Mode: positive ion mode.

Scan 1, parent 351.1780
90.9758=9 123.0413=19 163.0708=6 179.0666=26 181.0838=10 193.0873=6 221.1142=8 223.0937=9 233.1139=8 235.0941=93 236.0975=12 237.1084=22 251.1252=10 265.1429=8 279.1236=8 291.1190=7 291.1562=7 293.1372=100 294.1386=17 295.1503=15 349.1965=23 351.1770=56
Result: C17H28NaO6+; most likely C17H28O6 as [M+Na]+. No structure assigned. Confidence 0.83. RT = 11.0 min.
Peaks: m/z 221.1142 C11H18NaO3+ (C6H10O3 lost) | m/z 233.1139 C12H18NaO3+ (C5H10O3 lost) | m/z 235.0941 C11H16NaO4+ (C6H12O2 lost) | m/z 265.1429 C15H21O4+ (C2H7NaO2 lost) | m/z 291.1190 C14H20NaO5+ (C3H8O lost) | m/z 291.1562 C15H24NaO4+ (C2H4O2 lost) | m/z 351.1770 precursor

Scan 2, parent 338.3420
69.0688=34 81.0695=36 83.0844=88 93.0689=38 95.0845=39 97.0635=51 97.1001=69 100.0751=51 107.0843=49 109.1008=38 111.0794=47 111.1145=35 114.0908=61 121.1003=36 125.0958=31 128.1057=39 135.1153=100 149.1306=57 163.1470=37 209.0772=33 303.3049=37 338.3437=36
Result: C22H44NO+; most likely C22H43NO as [M+H]+. No structure assigned. Class: Fatty Acyls. Confidence 0.94. RT = 10.2 min.
Peaks: m/z 69.0688 C5H9+ | m/z 81.0695 C6H9+ | m/z 83.0844 C6H11+ | m/z 93.0689 C7H9+ | m/z 95.0845 C7H11+ | m/z 97.0635 C6H9O+ | m/z 97.1001 C7H13+ | m/z 100.0751 C5H10NO+ | m/z 107.0843 C8H11+ | m/z 109.1008 C8H13+ | m/z 111.0794 C7H11O+ | m/z 114.0908 C6H12NO+ | m/z 121.1003 C9H13+ | m/z 125.0958 C8H13O+ | m/z 128.1057 C7H14NO+ | m/z 135.1153 C10H15+ | m/z 149.1306 C11H17+ (C11H27NO lost) | m/z 163.1470 C12H19+ (C10H25NO lost) | m/z 303.3049 C22H39+ (H2O + NH3 lost) | m/z 338.3437 precursor

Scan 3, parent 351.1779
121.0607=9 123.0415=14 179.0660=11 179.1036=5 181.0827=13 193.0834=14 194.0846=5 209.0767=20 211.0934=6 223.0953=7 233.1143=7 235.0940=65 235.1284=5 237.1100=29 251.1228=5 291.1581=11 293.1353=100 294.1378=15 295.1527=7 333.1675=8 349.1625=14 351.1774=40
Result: C17H28NaO6+; most likely C17H28O6 as [M+Na]+. No structure assigned. Confidence 0.82. RT = 10.0 min.
Peaks: m/z 121.0607 C6H10NaO+ | m/z 179.1036 C9H16NaO2+ (C8H12O4 lost) | m/z 211.0934 C9H16NaO4+ (C8H12O2 lost) | m/z 223.0953 C12H15O4+ (C5H13NaO2 lost) | m/z 235.0940 C11H16NaO4+ (C6H12O2 lost) | m/z 251.1228 C12H20NaO4+ (C5H8O2 lost) | m/z 291.1581 C17H23O4+ (H5NaO2 lost) | m/z 333.1675 C17H26NaO5+ (H2O lost) | m/z 351.1774 precursor

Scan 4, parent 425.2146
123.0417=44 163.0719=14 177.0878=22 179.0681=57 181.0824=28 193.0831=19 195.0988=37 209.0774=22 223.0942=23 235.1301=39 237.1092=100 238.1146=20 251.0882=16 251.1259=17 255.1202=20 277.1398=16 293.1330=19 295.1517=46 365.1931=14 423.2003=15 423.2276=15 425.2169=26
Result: C20H34NaO8+; most likely C20H34O8 as [M+Na]+. No structure assigned. Confidence 0.89. RT = 11.2 min.
Peaks: m/z 163.0719 C8H12NaO2+ | m/z 177.0878 C9H14NaO2+ | m/z 193.0831 C9H14NaO3+ | m/z 251.0882 C11H16NaO5+ (C9H18O3 lost) | m/z 277.1398 C14H22NaO4+ (C6H12O4 lost) | m/z 293.1330 C14H22NaO5+ (C6H12O3 lost) | m/z 425.2169 precursor

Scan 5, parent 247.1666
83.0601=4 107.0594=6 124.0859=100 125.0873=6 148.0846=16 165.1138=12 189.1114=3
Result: Best ion formula, uncertain: C12H19N6+. Confidence 0.74. RT = 10.8 min.
Peaks: m/z 83.0601 C4H7N2+ (C8H12N4 lost) | m/z 107.0594 C6H7N2+ (C6H12N4 lost) | m/z 124.0859 C6H10N3+ (C6H9N3 lost) | m/z 165.1138 C8H13N4+ (C4H6N2 lost)

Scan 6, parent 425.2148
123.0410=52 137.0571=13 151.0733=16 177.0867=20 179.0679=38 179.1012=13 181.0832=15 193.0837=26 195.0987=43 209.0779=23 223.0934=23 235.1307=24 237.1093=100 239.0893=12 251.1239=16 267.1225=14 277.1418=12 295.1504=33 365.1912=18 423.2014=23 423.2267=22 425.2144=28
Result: C20H34NaO8+; most likely C20H34O8 as [M+Na]+. No structure assigned. Confidence 0.89. RT = 10.7 min.
Peaks: m/z 137.0571 C6H10NaO2+ | m/z 151.0733 C7H12NaO2+ | m/z 177.0867 C9H14NaO2+ | m/z 223.0934 C10H16NaO4+ | m/z 251.1239 C12H20NaO4+ (C8H14O4 lost) | m/z 267.1225 C14H19O5+ (C6H15NaO3 lost) | m/z 277.1418 C14H22NaO4+ (C6H12O4 lost) | m/z 365.1912 C18H30NaO6+ (C2H4O2 lost) | m/z 425.2144 precursor

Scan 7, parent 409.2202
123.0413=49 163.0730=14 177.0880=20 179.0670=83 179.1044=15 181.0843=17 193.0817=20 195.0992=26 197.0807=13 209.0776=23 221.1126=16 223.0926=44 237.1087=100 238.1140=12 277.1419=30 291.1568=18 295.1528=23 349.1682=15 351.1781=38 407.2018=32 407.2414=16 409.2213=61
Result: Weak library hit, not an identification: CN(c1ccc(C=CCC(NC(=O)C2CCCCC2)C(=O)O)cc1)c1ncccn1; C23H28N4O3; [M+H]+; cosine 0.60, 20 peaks. Candidate ion formulas, none certain: C20H34NaO7+ 0.16. RT = 11.1 min

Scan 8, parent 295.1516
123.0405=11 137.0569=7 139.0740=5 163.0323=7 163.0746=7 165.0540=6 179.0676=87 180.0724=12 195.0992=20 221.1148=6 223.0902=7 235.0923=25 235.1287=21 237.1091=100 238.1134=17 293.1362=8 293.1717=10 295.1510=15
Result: Best ion formula, uncertain: C14H24NaO5+. Confidence 0.80. RT = 9.7 min.
Peaks: m/z 137.0569 C6H10NaO2+ (C8H14O3 lost) | m/z 139.0740 C8H11O2+ (C6H13NaO3 lost) | m/z 235.0923 C11H16NaO4+ (C3H8O lost)
Chance of each structure for C14H24O5 [M+Na]+: 1,2-bis[(4S)-2,2-dimethyl-1,3-dioxolan-4-yl]but-3-en-2-ol, C=CC(O)(CC1COC(C)(C)O1)C1COC(C)(C)O1: 16% | something else: 84%

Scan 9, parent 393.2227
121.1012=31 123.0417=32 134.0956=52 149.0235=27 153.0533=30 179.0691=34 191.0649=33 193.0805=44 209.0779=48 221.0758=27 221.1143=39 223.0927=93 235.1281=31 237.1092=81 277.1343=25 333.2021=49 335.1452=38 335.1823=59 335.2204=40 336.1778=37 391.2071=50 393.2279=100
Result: Mass differences fit C2H4O2 to 333.2021. Small ions: 134.0956 C9H12N+, 121.1012 C9H13+. RT = 9.8 min

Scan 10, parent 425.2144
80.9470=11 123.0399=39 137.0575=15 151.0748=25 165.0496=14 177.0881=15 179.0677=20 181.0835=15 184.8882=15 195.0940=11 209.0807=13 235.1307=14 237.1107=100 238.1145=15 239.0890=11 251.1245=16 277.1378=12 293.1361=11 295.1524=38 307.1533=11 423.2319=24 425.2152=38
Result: C20H34NaO8+; most likely C20H34O8 as [M+Na]+. No structure assigned. Confidence 0.88. RT = 9.6 min.
Peaks: m/z 137.0575 C6H10NaO2+ | m/z 151.0748 C9H11O2+ | m/z 177.0881 C9H14NaO2+ | m/z 251.1245 C12H20NaO4+ (C8H14O4 lost) | m/z 277.1378 C14H22NaO4+ (C6H12O4 lost) | m/z 293.1361 C14H22NaO5+ (C6H12O3 lost) | m/z 307.1533 C17H23O5+ (C3H11NaO3 lost) | m/z 425.2152 precursor

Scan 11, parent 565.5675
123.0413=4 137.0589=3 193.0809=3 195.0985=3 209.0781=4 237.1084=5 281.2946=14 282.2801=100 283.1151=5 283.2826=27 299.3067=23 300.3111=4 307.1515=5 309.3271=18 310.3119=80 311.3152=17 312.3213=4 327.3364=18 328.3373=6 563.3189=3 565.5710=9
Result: Likely N-[2-(hexadecanoylamino)ethyl]octadecanamide, CCCCCCCCCCCCCCCCCC(=O)NCCNC(=O)CCCCCCCCCCCCCCC or a close isomer (C36H72N2O2, [M+H]+). Confidence 0.72. RT = 9.2 min.
Peaks: m/z 281.2946 C18H37N2+ | m/z 282.2801 C18H36NO+ | m/z 299.3067 C18H39N2O+ | m/z 309.3271 C20H41N2+ | m/z 327.3364 C20H43N2O+
Chance of each structure for C36H72N2O2 [M+H]+: N-[2-(hexadecanoylamino)ethyl]octadecanamide, CCCCCCCCCCCCCCCCCC(=O)NCCNC(=O)CCCCCCCCCCCCCCC: 72% | something else: 28%

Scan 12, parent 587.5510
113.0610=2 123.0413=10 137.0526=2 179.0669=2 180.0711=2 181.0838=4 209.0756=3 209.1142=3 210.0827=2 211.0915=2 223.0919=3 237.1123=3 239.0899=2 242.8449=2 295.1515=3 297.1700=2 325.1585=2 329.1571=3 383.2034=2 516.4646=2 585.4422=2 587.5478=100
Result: Best ion formula, uncertain: C36H72N2NaO2+. This ion alone may not settle the call. RT = 9.2 min

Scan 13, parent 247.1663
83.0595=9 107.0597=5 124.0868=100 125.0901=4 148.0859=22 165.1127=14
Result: Best ion formula, uncertain: C12H19N6+. Confidence 0.74. RT = 10.2 min.
Peaks: m/z 83.0595 C4H7N2+ (C8H12N4 lost) | m/z 107.0597 C6H7N2+ (C6H12N4 lost) | m/z 124.0868 C6H10N3+ (C6H9N3 lost) | m/z 148.0859 C8H10N3+ (C4H9N3 lost) | m/z 165.1127 C8H13N4+ (C4H6N2 lost)

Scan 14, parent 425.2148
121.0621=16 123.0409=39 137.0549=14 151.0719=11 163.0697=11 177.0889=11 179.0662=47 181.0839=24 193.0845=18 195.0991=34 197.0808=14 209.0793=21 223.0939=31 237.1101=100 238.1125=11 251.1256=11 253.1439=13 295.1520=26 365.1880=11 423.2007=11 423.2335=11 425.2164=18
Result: C20H34NaO8+; most likely C20H34O8 as [M+Na]+. No structure assigned. Confidence 0.88. RT = 10.1 min.
Peaks: m/z 121.0621 C6H10NaO+ | m/z 151.0719 C7H12NaO2+ | m/z 193.0845 C11H13O3+ | m/z 197.0808 C10H13O4+ | m/z 253.1439 C14H21O4+ (C6H13NaO4 lost) | m/z 425.2164 precursor

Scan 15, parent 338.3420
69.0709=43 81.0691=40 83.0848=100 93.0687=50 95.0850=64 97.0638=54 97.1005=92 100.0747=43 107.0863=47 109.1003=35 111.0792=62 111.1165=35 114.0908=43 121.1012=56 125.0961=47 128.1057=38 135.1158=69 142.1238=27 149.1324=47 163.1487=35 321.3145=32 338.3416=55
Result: C22H44NO+; most likely C22H43NO as [M+H]+. No structure assigned. Class: Fatty Acyls. Confidence 0.96. RT = 9.6 min.
Peaks: m/z 81.0691 C6H9+ | m/z 83.0848 C6H11+ | m/z 93.0687 C7H9+ | m/z 95.0850 C7H11+ | m/z 97.0638 C6H9O+ | m/z 97.1005 C7H13+ | m/z 100.0747 C5H10NO+ | m/z 109.1003 C8H13+ | m/z 111.0792 C7H11O+ | m/z 111.1165 C8H15+ | m/z 114.0908 C6H12NO+ | m/z 121.1012 C9H13+ | m/z 125.0961 C8H13O+ | m/z 128.1057 C7H14NO+ | m/z 135.1158 C10H15+ | m/z 149.1324 C11H17+ (C11H27NO lost) | m/z 163.1487 C12H19+ (C10H25NO lost) | m/z 321.3145 C22H41O+ (NH3 lost) | m/z 338.3416 precursor

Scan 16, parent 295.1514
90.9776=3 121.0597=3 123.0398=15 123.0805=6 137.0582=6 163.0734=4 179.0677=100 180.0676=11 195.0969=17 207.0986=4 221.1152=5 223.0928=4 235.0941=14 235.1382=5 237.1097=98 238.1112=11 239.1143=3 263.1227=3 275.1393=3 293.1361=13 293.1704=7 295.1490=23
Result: Best ion formula, uncertain: C14H24NaO5+. Confidence 0.80. RT = 10.2 min.
Peaks: m/z 123.0805 C8H11O+ (C6H13NaO4 lost) | m/z 137.0582 C8H9O2+ (C6H15NaO3 lost) | m/z 223.0928 C10H16NaO4+ (C4H8O lost) | m/z 235.0941 C11H16NaO4+ (C3H8O lost)
Chance of each structure for C14H24O5 [M+Na]+: 1,2-bis[(4S)-2,2-dimethyl-1,3-dioxolan-4-yl]but-3-en-2-ol, C=CC(O)(CC1COC(C)(C)O1)C1COC(C)(C)O1: 16% | something else: 84%

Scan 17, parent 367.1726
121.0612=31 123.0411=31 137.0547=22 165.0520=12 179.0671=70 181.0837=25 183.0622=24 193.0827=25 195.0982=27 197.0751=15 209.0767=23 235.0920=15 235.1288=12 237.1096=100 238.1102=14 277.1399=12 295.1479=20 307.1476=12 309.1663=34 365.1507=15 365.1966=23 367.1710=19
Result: C17H28NaO7+; most likely C17H28O7 as [M+Na]+. No structure assigned. A better scan would help confirm this. Confidence 0.76. RT = 11.0 min.
Peaks: m/z 121.0612 C6H10NaO+ | m/z 165.0520 C7H10NaO3+ | m/z 183.0622 C7H12NaO4+ (C10H16O3 lost) | m/z 193.0827 C9H14NaO3+ (C8H14O4 lost) | m/z 235.0920 C11H16NaO4+ (C6H12O3 lost) | m/z 367.1710 precursor

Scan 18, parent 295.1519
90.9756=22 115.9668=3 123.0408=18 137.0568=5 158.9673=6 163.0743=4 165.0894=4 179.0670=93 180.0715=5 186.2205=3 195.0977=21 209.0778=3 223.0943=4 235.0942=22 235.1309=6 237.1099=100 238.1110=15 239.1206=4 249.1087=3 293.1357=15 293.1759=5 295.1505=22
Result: Best ion formula, uncertain: C14H24NaO5+. Confidence 0.80. RT = 11.3 min.
Peaks: m/z 137.0568 C6H10NaO2+ (C8H14O3 lost) | m/z 235.0942 C11H16NaO4+ (C3H8O lost)
Chance of each structure for C14H24O5 [M+Na]+: 1,2-bis[(4S)-2,2-dimethyl-1,3-dioxolan-4-yl]but-3-en-2-ol, C=CC(O)(CC1COC(C)(C)O1)C1COC(C)(C)O1: 16% | something else: 84%

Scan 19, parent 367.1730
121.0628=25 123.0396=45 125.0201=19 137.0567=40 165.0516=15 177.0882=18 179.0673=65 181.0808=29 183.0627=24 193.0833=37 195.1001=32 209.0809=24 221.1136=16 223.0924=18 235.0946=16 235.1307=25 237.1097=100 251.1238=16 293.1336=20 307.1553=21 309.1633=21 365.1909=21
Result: C17H28NaO7+; most likely C17H28O7 as [M+Na]+. No structure assigned. Confidence 0.81. RT = 10.5 min.
Peaks: m/z 121.0628 C6H10NaO+ | m/z 125.0201 C4H6NaO3+ | m/z 137.0567 C6H10NaO2+ | m/z 165.0516 C7H10NaO3+ | m/z 177.0882 C9H14NaO2+ (C8H14O5 lost) | m/z 183.0627 C7H12NaO4+ (C10H16O3 lost) | m/z 193.0833 C9H14NaO3+ (C8H14O4 lost) | m/z 221.1136 C11H18NaO3+ (C6H10O4 lost) | m/z 223.0924 C10H16NaO4+ (C7H12O3 lost) | m/z 235.0946 C11H16NaO4+ (C6H12O3 lost) | m/z 251.1238 C12H20NaO4+ (C5H8O3 lost) | m/z 293.1336 C14H22NaO5+ (C3H6O2 lost) | m/z 309.1633 C15H26NaO5+ (C2H2O2 lost)

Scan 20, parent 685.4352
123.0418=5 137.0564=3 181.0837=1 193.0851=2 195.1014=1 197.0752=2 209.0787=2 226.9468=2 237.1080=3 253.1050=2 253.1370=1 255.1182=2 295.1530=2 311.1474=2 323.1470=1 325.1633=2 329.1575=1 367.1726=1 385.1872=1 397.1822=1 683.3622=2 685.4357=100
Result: Best ion formula, uncertain: C42H63NaO4P+. This ion alone may not settle the call. RT = 10.9 min

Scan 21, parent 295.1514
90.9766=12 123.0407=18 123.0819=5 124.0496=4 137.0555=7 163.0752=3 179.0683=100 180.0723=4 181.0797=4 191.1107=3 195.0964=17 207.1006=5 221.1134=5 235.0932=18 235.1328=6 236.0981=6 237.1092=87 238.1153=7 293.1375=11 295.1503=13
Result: Best ion formula, uncertain: C14H24NaO5+. Confidence 0.80. RT = 10.7 min.
Peaks: m/z 137.0555 C6H10NaO2+ (C8H14O3 lost) | m/z 207.1006 C12H15O3+ (C2H9NaO2 lost) | m/z 221.1134 C11H18NaO3+ (C3H6O2 lost) | m/z 235.0932 C11H16NaO4+ (C3H8O lost)
Chance of each structure for C14H24O5 [M+Na]+: 1,2-bis[(4S)-2,2-dimethyl-1,3-dioxolan-4-yl]but-3-en-2-ol, C=CC(O)(CC1COC(C)(C)O1)C1COC(C)(C)O1: 16% | something else: 84%

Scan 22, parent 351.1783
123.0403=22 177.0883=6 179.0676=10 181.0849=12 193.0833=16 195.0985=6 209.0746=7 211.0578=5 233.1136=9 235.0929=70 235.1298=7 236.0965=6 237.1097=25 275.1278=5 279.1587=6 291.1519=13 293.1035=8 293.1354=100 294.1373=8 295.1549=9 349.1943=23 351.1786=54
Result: C17H28NaO6+; most likely C17H28O6 as [M+Na]+. No structure assigned. Confidence 0.82. RT = 10.5 min.
Peaks: m/z 177.0883 C9H14NaO2+ (C8H14O4 lost) | m/z 193.0833 C9H14NaO3+ (C8H14O3 lost) | m/z 233.1136 C12H18NaO3+ (C5H10O3 lost) | m/z 235.0929 C11H16NaO4+ (C6H12O2 lost) | m/z 279.1587 C16H23O4+ (CH5NaO2 lost) | m/z 351.1786 precursor

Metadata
Acquired on: maXis
Preparation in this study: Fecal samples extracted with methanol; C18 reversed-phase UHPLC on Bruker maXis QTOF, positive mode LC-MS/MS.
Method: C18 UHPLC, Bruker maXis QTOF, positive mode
Run type: pooled QC
Project: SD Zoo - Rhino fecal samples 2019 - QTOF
